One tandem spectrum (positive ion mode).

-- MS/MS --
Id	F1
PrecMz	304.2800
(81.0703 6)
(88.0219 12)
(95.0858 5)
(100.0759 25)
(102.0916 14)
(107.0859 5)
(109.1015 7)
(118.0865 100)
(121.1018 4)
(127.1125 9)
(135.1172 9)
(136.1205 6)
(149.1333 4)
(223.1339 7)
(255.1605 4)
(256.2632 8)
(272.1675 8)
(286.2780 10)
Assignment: By mass alone: 102.0916 C5H12NO+, 100.0759 C5H10NO+, 95.0858 C7H11+, 81.0703 C6H9+. Elutes at 9.4 min.

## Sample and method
Source given for the study: environmental samples
Acquired on: Q Exactive
Extract: solid-phase extraction (PPL)
Setting: coral reef, Moorea
Material: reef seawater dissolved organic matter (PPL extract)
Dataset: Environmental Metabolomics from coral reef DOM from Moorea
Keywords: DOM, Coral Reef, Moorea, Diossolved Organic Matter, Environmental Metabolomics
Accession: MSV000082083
